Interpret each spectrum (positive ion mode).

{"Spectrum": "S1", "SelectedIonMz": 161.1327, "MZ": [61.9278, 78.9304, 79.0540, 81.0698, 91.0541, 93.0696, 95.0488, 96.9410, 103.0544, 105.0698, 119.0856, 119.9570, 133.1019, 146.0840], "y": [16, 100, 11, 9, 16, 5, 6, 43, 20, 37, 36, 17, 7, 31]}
Tentative composition C12H17+. Some main peaks are unassigned, so the spectrum may be mixed. Elutes at 11.4 min.

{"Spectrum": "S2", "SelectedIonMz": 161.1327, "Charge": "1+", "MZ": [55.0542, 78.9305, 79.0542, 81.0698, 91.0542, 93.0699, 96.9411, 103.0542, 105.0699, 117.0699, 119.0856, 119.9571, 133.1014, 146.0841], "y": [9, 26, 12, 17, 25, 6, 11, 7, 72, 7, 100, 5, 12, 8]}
Tentative composition C12H17+. Elutes at 11.7 min.
Possible structures for C12H18O [M+H-H2O]+ (probability): 1-ethenyl-2-methyl-5-prop-1-en-2-ylcyclohex-2-en-1-ol, C=CC1(O)CC(C(=C)C)CC=C1C, p=10% | CC1(C)C2CC=C(C3(O)CC3)C1C2, p=10% | 3-(6,6-dimethyl-2-bicyclo[3.1.1]hept-2-enyl)prop-2-en-1-ol, CC1(C)C2CC=C(C=CCO)C1C2, p=3% | something else, p=77%
Peaks: m/z 55.0542 C4H7+ | m/z 79.0542 C6H7+ (loss of C6H10) | m/z 81.0698 C6H9+ (loss of C6H8) | m/z 91.0542 C7H7+ (loss of C5H10) | m/z 93.0699 C7H9+ (loss of C5H8) | m/z 103.0542 C8H7+ (loss of C4H10) | m/z 105.0699 C8H9+ (loss of C4H8) | m/z 117.0699 C9H9+ (loss of C3H8) | m/z 119.0856 C9H11+ (loss of C3H6) | m/z 133.1014 C10H13+ (loss of C2H4)

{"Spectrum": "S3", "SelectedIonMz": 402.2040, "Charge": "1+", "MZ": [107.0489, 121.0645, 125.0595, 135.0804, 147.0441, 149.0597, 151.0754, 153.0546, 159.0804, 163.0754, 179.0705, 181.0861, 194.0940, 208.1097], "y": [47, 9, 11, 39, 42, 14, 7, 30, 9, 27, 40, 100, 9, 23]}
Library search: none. Formula candidates: C19H33NO6P+, score 0.14. Low-mass fragments fit 153.0546 C8H9O3+, 151.0754 C9H11O2+, 135.0804 C9H11O+, 125.0595 C7H9O2+, 121.0645 C8H9O+, 107.0489 C7H7O+. Elutes at 11.5 min.

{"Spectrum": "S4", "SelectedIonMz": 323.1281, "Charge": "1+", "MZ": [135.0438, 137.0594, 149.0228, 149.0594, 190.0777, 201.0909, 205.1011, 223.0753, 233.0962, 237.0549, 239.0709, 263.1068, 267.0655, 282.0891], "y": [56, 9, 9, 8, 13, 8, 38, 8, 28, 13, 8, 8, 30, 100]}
Tentatively Burchellin, C=CCC12C=C(OC)C(=O)C=C1OC(c1ccc3c(c1)OCO3)C2C (C20H20O5, [M+H-H2O]+). Elutes at 11.6 min.
Possible structures for C20H20O5 [M+H-H2O]+ (probability): Burchellin, C=CCC12C=C(OC)C(=O)C=C1OC(c1ccc3c(c1)OCO3)C2C, p=52% | something else, p=48%
Peaks: m/z 135.0438 C8H7O2+ | m/z 137.0594 C8H9O2+ | m/z 149.0228 C8H5O3+ | m/z 149.0594 C9H9O2+ | m/z 190.0777 C15H10+• | m/z 201.0909 C13H13O2+ | m/z 205.1011 C16H13+ | m/z 223.0753 C15H11O2+ | m/z 233.0962 C17H13O+ (loss of C3H6O3) | m/z 237.0549 C15H9O3+ (loss of C5H10O) | m/z 239.0709 C15H11O3+ (loss of C5H8O) | m/z 263.1068 C18H15O2+ (loss of C2H4O2) | m/z 267.0655 C16H11O4+ (loss of C4H8) | m/z 282.0891 C17H14O4+•

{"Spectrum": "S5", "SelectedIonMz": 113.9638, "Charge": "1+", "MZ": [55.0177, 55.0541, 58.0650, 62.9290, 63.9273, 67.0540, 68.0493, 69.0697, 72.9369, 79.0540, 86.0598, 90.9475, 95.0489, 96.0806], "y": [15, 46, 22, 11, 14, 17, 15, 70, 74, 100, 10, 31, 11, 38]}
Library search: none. Formula: undetermined. Elutes at 11.4 min.

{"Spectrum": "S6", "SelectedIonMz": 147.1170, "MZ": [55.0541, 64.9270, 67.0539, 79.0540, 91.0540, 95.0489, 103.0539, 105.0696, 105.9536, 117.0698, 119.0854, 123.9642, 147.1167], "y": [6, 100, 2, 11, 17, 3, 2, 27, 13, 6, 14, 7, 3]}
The ion is C11H15+. Some main peaks are unassigned, so the spectrum may be mixed. Elutes at 11.6 min.

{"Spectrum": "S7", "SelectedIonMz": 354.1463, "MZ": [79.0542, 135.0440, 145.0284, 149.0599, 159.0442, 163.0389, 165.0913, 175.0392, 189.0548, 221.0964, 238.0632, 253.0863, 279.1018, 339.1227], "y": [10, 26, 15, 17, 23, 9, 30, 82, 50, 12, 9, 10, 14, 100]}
Reads as calcium adduct ion (CaC15H26N2O5+). Elutes at 11.6 min.

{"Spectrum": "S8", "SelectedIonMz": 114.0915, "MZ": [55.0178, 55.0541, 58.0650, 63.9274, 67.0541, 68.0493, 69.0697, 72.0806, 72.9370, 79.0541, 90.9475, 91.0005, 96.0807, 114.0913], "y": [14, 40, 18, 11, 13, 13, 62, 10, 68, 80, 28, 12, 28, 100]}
C6H12NO+; most likely C6H11NO as [M+H]+. No structure assigned. Elutes at 11.5 min.
Possible structures (probability): Caprolactam, OC1=NCCCCC1 as [M+H]+, p=12% | Aminocaproic acid, NCCCCCC(=O)O as [M+H-H2O]+, p=4% | Leucine, CC(C)CC(N)C(=O)O as [M+H-H2O]+, p=4% | 3-iminohexan-2-one, CCCC(=N)C(C)=O as [M+H]+, p=3% | something else, p=77%
Peaks: m/z 55.0178 C3H3O+ (loss of C3H9N) | m/z 55.0541 C4H7+ (loss of C2H5NO) | m/z 58.0650 C3H8N+ (loss of C3H4O) | m/z 67.0541 C5H7+ (loss of CH5NO) | m/z 68.0493 C4H6N+ (loss of C2H6O) | m/z 69.0697 C5H9+ (loss of CH3NO) | m/z 72.0806 C4H10N+ (loss of C2H2O) | m/z 79.0541 C6H7+ (loss of H2O + NH3) | m/z 96.0807 C6H10N+ (loss of H2O) | m/z 114.0913 C6H12NO+ precursor

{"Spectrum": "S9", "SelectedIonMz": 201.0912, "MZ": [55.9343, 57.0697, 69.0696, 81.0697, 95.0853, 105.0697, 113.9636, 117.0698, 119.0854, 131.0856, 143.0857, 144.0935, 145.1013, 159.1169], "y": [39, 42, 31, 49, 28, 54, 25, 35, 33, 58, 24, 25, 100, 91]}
Tentative composition C13H13O2+. Elutes at 11.6 min.
Peaks: m/z 69.0696 C5H9+ | m/z 81.0697 C6H9+ | m/z 105.0697 C8H9+ (loss of C5H4O2) | m/z 117.0698 C9H9+ (loss of C4H4O2) | m/z 119.0854 C9H11+ (loss of C4H2O2) | m/z 131.0856 C10H11+ (loss of C3H2O2) | m/z 143.0857 C11H11+ (loss of C2H2O2) | m/z 144.0935 C11H12+• | m/z 145.1013 C11H13+ (loss of C2O2)

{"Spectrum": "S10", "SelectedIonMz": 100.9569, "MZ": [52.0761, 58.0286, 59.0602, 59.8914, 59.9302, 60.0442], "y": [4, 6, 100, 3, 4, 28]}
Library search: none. Formula: undetermined. Elutes at 11.6 min.

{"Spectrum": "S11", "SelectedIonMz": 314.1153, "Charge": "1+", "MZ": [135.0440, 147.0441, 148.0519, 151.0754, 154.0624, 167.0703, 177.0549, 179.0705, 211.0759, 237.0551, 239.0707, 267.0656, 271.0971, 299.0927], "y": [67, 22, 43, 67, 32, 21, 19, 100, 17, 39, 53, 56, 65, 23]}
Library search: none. Formula candidates: C14H21NO5P+, score 0.47; C15H21ClNO4+, score 0.11. Low-mass fragments fit 167.0703 C9H11O3+, 151.0754 C9H11O2+. Elutes at 11.6 min.

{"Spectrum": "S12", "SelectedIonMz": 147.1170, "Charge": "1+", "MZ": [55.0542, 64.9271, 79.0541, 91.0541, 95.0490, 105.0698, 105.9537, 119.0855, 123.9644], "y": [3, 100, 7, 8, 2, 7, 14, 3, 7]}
The ion is C11H15+. Some main peaks are unassigned, so the spectrum may be mixed. Elutes at 11.4 min.

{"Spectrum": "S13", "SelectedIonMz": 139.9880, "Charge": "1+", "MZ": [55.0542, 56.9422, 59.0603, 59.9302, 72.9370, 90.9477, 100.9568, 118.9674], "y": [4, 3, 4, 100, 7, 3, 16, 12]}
Reads as inorganic or metal-containing ion. Elutes at 11.5 min.

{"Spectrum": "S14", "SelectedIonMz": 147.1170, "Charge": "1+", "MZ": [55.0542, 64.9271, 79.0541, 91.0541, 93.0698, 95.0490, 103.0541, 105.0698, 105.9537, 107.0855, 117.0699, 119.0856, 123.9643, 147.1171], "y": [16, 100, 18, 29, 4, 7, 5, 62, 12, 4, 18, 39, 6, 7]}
The ion is C11H15+. Elutes at 11.7 min.
Peaks: m/z 55.0542 C4H7+ (loss of C7H8) | m/z 79.0541 C6H7+ (loss of C5H8) | m/z 91.0541 C7H7+ (loss of C4H8) | m/z 103.0541 C8H7+ (loss of C3H8) | m/z 105.0698 C8H9+ (loss of C3H6) | m/z 107.0855 C8H11+ (loss of C3H4) | m/z 117.0699 C9H9+ (loss of C2H6) | m/z 119.0856 C9H11+ (loss of C2H4) | m/z 147.1171 C11H15+ precursor

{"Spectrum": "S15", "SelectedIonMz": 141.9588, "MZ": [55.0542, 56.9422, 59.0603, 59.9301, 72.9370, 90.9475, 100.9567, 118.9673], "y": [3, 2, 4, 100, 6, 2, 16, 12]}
Reads as inorganic or metal-containing ion. Elutes at 11.4 min.

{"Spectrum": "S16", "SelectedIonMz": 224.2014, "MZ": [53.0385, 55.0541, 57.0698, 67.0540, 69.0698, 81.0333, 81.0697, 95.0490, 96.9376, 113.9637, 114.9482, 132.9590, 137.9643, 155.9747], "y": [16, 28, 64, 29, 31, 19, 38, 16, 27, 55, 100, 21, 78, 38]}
The ion is C14H26NO+. Some main peaks are unassigned, so the spectrum may be mixed. Elutes at 11.5 min.

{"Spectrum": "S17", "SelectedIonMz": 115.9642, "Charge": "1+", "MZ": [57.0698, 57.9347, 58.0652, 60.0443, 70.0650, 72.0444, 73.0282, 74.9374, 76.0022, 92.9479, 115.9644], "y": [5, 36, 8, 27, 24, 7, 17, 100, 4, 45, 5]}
Reads as nickel adduct ion (NiC2H4NO+). Elutes at 11.5 min.

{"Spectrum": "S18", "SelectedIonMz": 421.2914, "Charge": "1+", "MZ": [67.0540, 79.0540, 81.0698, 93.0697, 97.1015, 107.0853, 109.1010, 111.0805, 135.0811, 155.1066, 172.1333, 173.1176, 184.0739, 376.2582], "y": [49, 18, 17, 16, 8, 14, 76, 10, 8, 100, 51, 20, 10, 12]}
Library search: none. Formula candidates: C20H41N2O7+, score 0.40. Low-mass fragments fit 173.1176 C9H17O3+, 172.1333 C9H18NO2+, 155.1066 C9H15O2+, 111.0805 C7H11O+, 109.1010 C8H13+, 107.0853 C8H11+, 97.1015 C7H13+, 93.0697 C7H9+, 81.0698 C6H9+, 79.0540 C6H7+, 67.0540 C5H7+. Elutes at 11.6 min.

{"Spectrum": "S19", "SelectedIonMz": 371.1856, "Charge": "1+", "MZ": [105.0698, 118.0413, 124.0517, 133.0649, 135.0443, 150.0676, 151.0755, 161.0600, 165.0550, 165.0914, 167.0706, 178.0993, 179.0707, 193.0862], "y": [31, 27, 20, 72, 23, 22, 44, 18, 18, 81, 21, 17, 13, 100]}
Tentatively C=CCc1cc(OC)c(OC(C)C(O)c2ccc(OC)c(OC)c2)c(OC)c1 (C22H28O6, [M+H-H2O]+). Elutes at 11.4 min.
Possible structures for C22H28O6 [M+H-H2O]+ (probability): C=CCc1cc(OC)c(OC(C)C(O)c2ccc(OC)c(OC)c2)c(OC)c1, p=52% | C=CCc1cc(OC)c(OC(C)C(OC)c2ccc(O)c(OC)c2)c(OC)c1, p=11% | something else, p=37%
Peaks: m/z 105.0698 C8H9+ | m/z 118.0413 C8H6O+• | m/z 124.0517 C7H8O2+• | m/z 133.0649 C9H9O+ | m/z 135.0443 C8H7O2+ | m/z 150.0676 C9H10O2+• | m/z 151.0755 C9H11O2+ | m/z 161.0600 C10H9O2+ | m/z 165.0550 C9H9O3+ | m/z 165.0914 C10H13O2+ | m/z 167.0706 C9H11O3+ | m/z 178.0993 C11H14O2+• | m/z 179.0707 C10H11O3+ | m/z 193.0862 C11H13O3+

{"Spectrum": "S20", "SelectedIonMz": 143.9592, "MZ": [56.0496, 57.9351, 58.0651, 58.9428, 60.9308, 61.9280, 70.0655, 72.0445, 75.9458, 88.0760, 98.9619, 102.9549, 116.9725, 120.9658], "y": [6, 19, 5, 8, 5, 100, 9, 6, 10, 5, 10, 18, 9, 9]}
Reads as inorganic or metal-containing ion. Elutes at 11.6 min.

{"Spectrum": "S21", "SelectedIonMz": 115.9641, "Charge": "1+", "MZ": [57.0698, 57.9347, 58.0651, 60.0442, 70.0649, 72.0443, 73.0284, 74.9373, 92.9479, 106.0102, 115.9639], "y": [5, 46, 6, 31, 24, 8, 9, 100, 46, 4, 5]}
Reads as nickel adduct ion (NiC2H4NO+). Elutes at 11.7 min.

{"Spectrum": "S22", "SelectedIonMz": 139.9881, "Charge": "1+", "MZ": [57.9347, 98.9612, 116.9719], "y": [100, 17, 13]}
Reads as inorganic or metal-containing ion. Elutes at 11.6 min.

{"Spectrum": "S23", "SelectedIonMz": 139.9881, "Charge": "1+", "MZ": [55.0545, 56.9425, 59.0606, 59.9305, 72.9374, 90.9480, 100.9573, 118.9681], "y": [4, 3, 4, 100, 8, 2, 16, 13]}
Reads as inorganic or metal-containing ion. Elutes at 11.4 min.

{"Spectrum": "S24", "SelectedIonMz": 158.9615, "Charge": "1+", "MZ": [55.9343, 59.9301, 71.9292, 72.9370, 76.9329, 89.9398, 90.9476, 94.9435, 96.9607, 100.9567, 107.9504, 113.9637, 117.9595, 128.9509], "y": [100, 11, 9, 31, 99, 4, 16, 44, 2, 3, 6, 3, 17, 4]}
Reads as inorganic or metal-containing ion. Elutes at 11.5 min.

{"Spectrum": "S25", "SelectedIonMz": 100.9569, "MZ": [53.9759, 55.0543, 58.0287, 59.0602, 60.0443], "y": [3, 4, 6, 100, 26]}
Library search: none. Formula: undetermined. Elutes at 11.4 min.

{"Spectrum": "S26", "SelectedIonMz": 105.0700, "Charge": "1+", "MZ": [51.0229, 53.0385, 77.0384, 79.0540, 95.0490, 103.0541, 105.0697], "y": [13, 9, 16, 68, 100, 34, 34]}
The ion is C8H9+. Elutes at 11.4 min.

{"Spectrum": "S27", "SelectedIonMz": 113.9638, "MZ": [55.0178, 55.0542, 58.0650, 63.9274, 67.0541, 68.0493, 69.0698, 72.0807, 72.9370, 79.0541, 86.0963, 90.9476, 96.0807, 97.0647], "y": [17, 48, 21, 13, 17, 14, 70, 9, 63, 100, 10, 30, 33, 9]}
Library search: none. Formula: undetermined. Elutes at 11.7 min.

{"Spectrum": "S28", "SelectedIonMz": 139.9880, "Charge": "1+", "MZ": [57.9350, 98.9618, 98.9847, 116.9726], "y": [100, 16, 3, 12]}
Reads as inorganic or metal-containing ion. Elutes at 11.6 min.

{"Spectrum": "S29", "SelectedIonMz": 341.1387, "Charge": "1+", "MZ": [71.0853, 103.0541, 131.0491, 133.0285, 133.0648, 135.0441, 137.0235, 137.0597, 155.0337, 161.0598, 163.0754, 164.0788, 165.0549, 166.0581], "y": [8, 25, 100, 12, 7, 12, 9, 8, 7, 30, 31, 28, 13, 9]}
Tentatively COc1cc(C=CCOCC=Cc2ccc3c(c2)OCO3)ccc1O (C20H20O5, [M+H]+). Elutes at 11.6 min.
Possible structures for C20H20O5 [M+H]+ (probability): COc1cc(C=CCOCC=Cc2ccc3c(c2)OCO3)ccc1O, p=53% | something else, p=47%
Peaks: m/z 71.0853 C5H11+ | m/z 103.0541 C8H7+ | m/z 131.0491 C9H7O+ | m/z 133.0285 C8H5O2+ | m/z 133.0648 C9H9O+ | m/z 135.0441 C8H7O2+ | m/z 137.0235 C7H5O3+ | m/z 137.0597 C8H9O2+ | m/z 155.0337 C7H7O4+ | m/z 161.0598 C10H9O2+ | m/z 163.0754 C10H11O2+ | m/z 165.0549 C9H9O3+

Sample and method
Sample origin: Piper
MS platform: Orbitrap ID-X
Preparation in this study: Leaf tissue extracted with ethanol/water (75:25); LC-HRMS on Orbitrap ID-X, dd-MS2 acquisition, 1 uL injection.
Material: leaf
Extract: ethanol/water 75:25
Method: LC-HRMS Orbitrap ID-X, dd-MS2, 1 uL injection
Study: Piper Plants LC-HRMS Screening
